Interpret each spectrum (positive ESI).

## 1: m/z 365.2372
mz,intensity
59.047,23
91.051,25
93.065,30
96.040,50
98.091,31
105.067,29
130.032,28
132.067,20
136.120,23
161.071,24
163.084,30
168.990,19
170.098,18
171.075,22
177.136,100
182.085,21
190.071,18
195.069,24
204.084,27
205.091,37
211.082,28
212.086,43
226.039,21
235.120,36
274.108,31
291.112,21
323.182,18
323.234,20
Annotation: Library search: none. Formula: undetermined. Observed at 101 s.

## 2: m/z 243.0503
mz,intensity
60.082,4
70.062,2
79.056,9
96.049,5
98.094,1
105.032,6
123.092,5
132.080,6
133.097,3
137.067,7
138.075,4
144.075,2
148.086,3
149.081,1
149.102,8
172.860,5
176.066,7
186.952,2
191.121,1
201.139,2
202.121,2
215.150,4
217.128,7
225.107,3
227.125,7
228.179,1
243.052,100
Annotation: Tentative composition C14H8N2NaO+. This ion alone may not settle the call. Observed at 93 s.

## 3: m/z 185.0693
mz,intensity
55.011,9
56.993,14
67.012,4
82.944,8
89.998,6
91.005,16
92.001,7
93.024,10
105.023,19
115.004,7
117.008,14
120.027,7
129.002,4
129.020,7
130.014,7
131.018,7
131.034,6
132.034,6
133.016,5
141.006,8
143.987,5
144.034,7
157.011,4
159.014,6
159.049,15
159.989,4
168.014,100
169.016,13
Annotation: Tentative composition C11H9N2O+. A better scan would help confirm this. Some main peaks are unassigned, so the spectrum may be mixed. Observed at 91 s.

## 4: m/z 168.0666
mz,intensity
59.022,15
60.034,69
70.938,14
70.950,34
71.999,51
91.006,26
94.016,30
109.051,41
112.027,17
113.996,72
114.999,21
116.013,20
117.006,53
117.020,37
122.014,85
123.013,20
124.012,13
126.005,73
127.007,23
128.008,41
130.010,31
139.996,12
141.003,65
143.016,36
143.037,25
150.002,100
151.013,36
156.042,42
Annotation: The ion is C8H10NO3+. A better scan would help confirm this. Some main peaks are unassigned, so the spectrum may be mixed. Observed at 91 s.

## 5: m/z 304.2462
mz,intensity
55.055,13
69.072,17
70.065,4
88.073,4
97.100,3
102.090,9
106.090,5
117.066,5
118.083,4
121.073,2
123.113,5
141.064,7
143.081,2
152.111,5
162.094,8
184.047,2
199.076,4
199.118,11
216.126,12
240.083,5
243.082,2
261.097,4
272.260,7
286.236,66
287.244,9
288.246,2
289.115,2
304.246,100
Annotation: Tentative composition C16H34NO4+. (p = 0.55). Observed at 88 s.
Fragment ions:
  304.246 C16H34NO4+ precursor
  286.236 C16H32NO3+ (H2O lost)
  102.090 C5H12NO+
  97.100 C7H13+
  70.065 C4H8N+
  55.055 C4H7+

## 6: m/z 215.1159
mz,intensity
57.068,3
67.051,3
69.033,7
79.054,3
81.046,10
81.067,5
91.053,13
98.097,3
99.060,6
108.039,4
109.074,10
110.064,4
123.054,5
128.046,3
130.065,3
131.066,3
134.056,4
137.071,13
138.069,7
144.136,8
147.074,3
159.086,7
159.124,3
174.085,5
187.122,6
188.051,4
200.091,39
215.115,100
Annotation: The ion is C13H15N2O+. A better scan would help confirm this. Observed at 95 s.

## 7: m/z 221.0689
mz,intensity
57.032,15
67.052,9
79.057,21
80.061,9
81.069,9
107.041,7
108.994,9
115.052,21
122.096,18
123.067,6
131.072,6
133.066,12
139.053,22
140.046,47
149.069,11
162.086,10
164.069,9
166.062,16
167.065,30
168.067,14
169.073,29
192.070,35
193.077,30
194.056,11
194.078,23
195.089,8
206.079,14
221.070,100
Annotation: Tentative composition C14H9N2O+. Some main peaks are unassigned, so the spectrum may be mixed. Observed at 93 s.

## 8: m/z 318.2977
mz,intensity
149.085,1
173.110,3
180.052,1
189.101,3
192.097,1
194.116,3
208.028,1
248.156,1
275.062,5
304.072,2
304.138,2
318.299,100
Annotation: Tentative composition C18H40NO3+. A better scan would help confirm this. Observed at 96 s.

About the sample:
Species: Antarctic bacteria
Instrument: Agilent QTOF
Sample metadata: treatment: untreated control; medium: R2YE
Dataset: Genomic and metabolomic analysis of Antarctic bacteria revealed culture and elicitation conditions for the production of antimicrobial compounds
